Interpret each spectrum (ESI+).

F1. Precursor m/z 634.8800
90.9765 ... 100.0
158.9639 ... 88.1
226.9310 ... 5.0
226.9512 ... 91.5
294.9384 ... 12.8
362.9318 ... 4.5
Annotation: Likely inorganic or metal-containing ion. (p = 0.80). Elutes at 7.5 min.

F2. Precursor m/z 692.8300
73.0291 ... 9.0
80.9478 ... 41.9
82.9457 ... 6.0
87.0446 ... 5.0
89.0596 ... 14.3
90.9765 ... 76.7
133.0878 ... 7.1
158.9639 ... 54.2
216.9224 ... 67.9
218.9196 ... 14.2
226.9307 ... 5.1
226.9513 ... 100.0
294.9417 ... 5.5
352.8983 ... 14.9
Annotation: Likely inorganic or metal-containing ion. (p = 0.80). Elutes at 7.7 min.

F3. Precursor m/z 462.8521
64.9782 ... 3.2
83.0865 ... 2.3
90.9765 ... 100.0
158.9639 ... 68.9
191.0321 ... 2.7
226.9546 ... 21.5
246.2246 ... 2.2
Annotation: Reads as salt cluster ion (C4H8O10Cl2Na6K+). (p = 0.87). Elutes at 7.4 min.

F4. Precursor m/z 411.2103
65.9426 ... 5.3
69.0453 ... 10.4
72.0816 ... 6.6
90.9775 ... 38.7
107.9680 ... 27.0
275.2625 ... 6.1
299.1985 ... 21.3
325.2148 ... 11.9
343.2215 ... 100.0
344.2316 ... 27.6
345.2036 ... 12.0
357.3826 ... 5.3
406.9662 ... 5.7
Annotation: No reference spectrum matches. No confident formula. Low-mass fragments fit 72.0816 C4H10N+, 69.0453 C3H5N2+. Elutes at 7.4 min.

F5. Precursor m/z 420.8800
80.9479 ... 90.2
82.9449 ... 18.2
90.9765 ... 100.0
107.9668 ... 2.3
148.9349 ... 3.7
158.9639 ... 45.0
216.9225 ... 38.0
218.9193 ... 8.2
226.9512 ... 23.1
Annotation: Likely inorganic or metal-containing ion. (p = 0.80). Elutes at 7.7 min.

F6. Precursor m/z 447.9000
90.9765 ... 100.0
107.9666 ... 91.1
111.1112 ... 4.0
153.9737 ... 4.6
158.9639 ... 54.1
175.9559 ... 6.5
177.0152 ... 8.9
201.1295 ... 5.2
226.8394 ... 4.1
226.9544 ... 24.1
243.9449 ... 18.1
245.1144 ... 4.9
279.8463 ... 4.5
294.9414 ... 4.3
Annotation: Likely inorganic or metal-containing ion. (p = 0.80). Elutes at 7.4 min.

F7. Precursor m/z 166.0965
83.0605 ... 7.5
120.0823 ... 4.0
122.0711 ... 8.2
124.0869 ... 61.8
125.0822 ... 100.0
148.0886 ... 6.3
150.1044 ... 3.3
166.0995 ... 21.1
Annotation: Likely formula C8H11N3O ([M+H]+, ion C8H12N3O+). Elutes at 7.6 min.

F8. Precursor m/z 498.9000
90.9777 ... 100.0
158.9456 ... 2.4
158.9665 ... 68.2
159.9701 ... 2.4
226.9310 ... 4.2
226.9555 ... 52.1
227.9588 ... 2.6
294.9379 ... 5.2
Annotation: Reads as salt cluster ion (C7H3O10F6Na6+). (p = 0.96). Elutes at 7.6 min.

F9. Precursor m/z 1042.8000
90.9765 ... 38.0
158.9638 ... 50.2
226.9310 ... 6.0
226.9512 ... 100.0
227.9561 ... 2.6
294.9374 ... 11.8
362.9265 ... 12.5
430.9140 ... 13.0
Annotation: Reads as salt cluster ion (C15H11O26F6Na14+). (p = 0.90). Elutes at 7.7 min.

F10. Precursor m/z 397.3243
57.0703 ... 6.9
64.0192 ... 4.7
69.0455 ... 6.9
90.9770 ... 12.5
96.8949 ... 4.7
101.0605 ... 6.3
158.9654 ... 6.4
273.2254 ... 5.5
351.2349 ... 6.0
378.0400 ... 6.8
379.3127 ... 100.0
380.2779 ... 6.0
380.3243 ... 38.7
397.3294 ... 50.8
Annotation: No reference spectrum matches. Tentative formulas, best first: C23H45N2OS+ (score 0.42, explains 56%). Mass differences fit H2O to 379.3127. Low-mass fragments fit 101.0605 C5H9O2+, 69.0455 C3H5N2+, 57.0703 C4H9+. Elutes at 7.4 min.

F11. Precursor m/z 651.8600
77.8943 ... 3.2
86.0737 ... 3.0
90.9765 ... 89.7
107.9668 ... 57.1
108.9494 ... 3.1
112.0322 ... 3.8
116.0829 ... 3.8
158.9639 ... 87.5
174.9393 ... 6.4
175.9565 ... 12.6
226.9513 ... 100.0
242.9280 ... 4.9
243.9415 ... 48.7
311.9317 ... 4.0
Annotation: Likely inorganic or metal-containing ion. (p = 0.80). Elutes at 7.7 min.

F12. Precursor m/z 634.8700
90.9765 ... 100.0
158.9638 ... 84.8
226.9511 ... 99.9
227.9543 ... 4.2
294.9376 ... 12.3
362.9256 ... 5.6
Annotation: Likely inorganic or metal-containing ion. (p = 0.80). Elutes at 7.7 min.

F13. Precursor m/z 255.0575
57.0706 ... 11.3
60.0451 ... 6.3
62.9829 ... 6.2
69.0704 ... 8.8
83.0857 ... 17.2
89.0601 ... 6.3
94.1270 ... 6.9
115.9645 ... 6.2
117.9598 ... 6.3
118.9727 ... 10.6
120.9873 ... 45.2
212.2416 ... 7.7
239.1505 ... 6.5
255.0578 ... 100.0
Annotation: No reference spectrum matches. Tentative formulas, best first: C8H12N2NaO6+ (score 0.09, explains 70%). Low-mass fragments fit 89.0601 C4H9O2+, 60.0451 C2H6NO+. Elutes at 7.6 min.

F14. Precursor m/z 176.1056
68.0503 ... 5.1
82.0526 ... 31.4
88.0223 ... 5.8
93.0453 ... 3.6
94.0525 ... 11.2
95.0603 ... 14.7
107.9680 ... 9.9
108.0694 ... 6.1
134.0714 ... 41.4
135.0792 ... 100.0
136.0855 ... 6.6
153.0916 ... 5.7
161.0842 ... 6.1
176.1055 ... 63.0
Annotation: Tentative composition C11H14NO+. A better scan would help confirm this. (p = 0.54). Elutes at 7.5 min.
Fragment ions: m/z 68.0503 C4H6N+; m/z 134.0714 C9H10O+•; m/z 135.0792 C9H11O+; m/z 176.1055 C11H14NO+ precursor

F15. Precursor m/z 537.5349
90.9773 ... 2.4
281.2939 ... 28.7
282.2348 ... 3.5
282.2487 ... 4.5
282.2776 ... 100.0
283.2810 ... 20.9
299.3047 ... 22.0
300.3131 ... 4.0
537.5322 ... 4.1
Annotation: Tentatively N-[2-(hexadecanoylamino)ethyl]hexadecanamide, CCCCCCCCCCCCCCCC(=O)NCCNC(=O)CCCCCCCCCCCCCCC or a related isomer (C34H68N2O2, [M+H]+). Likely class: Fatty Acyls. (p = 0.68). Elutes at 7.6 min.
Ranked candidates for C34H68N2O2 [M+H]+: N-[2-(hexadecanoylamino)ethyl]hexadecanamide, CCCCCCCCCCCCCCCC(=O)NCCNC(=O)CCCCCCCCCCCCCCC 68%; other 32%
Fragment ions: m/z 281.2939 C18H37N2+; m/z 282.2776 C18H36NO+; m/z 299.3047 C18H39N2O+; m/z 537.5322 C34H69N2O2+ precursor

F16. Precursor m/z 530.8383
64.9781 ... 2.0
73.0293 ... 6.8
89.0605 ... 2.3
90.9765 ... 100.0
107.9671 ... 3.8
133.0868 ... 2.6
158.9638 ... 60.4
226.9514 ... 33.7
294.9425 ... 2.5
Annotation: Reads as salt cluster ion (C5H9O12Cl2Na7K+). (p = 0.85). Elutes at 7.6 min.

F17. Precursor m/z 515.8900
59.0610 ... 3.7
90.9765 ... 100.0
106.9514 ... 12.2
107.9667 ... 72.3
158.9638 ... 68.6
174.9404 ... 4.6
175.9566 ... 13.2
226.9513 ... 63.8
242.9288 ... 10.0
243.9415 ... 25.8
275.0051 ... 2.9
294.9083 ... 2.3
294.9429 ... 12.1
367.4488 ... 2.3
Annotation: Likely inorganic or metal-containing ion. (p = 0.80). Elutes at 7.7 min.

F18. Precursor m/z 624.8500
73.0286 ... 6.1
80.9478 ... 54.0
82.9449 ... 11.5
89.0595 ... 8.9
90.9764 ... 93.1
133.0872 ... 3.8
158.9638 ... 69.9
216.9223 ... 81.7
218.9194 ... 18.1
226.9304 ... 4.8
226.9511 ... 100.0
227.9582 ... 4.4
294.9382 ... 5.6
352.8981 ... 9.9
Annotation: Likely inorganic or metal-containing ion. (p = 0.80). Elutes at 7.7 min.

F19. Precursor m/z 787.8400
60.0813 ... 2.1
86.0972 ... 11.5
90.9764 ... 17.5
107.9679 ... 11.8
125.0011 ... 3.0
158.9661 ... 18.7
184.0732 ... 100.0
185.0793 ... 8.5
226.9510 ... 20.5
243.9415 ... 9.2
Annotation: Reads as salt cluster ion (C10H10NO23Na12+). A better scan would help confirm this. (p = 0.80). Elutes at 7.6 min.

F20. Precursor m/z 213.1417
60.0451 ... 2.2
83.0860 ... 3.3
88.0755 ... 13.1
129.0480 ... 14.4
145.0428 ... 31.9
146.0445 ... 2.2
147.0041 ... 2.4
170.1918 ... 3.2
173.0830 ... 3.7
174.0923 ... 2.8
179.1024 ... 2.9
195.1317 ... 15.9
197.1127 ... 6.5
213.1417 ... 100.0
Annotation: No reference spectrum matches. No confident formula. Mass differences fit H2O to 195.1317. Low-mass fragments fit 83.0860 C6H11+. Elutes at 7.6 min.

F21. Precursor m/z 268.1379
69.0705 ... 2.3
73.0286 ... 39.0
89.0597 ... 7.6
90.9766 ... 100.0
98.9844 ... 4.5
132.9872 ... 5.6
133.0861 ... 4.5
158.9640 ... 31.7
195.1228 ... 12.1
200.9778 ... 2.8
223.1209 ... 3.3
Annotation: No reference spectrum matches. No confident formula. Low-mass fragments fit 89.0597 C4H9O2+, 73.0286 C3H5O2+. Elutes at 7.5 min.

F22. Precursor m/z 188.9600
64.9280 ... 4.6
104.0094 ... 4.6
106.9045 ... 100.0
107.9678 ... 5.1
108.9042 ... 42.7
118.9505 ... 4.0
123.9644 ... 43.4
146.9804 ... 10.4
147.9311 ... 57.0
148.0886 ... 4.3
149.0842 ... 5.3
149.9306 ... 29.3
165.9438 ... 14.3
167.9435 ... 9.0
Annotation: Likely inorganic or metal-containing ion. (p = 0.80). Elutes at 7.5 min.

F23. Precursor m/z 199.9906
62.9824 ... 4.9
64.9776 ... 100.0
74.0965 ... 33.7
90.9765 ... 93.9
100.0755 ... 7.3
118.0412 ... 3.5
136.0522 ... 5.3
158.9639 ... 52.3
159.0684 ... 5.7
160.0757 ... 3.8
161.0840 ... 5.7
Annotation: Likely inorganic or metal-containing ion. (p = 0.80). Elutes at 7.5 min.

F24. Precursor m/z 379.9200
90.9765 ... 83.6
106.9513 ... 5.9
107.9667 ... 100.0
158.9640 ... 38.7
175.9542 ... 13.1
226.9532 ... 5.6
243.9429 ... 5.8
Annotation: Likely inorganic or metal-containing ion. (p = 0.80). Elutes at 7.6 min.

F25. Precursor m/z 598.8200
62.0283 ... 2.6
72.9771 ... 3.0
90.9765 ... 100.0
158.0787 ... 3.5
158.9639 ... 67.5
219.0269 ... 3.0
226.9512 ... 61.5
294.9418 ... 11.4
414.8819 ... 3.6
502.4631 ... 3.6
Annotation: Likely inorganic or metal-containing ion. (p = 0.80). Elutes at 7.5 min.

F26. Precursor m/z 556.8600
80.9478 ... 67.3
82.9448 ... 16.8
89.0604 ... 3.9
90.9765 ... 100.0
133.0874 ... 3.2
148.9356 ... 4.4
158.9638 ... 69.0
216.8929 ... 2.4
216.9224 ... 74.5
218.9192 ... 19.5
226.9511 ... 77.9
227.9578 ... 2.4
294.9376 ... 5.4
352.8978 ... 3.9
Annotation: Likely inorganic or metal-containing ion. (p = 0.80). Elutes at 7.7 min.

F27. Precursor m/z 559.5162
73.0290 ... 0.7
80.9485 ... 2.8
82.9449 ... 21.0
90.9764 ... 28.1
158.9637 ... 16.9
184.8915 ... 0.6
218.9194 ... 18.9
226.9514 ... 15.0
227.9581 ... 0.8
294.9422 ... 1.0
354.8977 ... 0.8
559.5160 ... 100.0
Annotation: Composition C34H68N2NaO2+; not identified further. Another ion of the same compound would help confirm this. Elutes at 7.7 min.

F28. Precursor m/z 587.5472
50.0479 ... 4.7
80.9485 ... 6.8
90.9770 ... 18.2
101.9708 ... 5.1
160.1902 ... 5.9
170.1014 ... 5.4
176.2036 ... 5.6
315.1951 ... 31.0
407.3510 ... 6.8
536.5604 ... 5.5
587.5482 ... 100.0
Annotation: Likely inorganic or metal-containing ion. A better scan would help confirm this. (p = 0.73). Elutes at 7.5 min.

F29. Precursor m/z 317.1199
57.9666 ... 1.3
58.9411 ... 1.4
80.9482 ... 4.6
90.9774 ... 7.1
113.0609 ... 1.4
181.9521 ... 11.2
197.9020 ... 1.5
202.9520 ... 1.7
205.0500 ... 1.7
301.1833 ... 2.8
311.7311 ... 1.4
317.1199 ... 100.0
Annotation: Tentative composition C12H22NaO8+. Another ion of the same compound would help confirm this. Elutes at 7.5 min.

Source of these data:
Species: Homo sapiens
Mass spectrometer: Q Exactive
Preparation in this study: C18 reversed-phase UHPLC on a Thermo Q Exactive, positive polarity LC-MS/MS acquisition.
Method: C18 RP-UHPLC, positive mode, Q Exactive
Material: feces
Study: ONR HumanStudy
Keywords: Sleep
Accession: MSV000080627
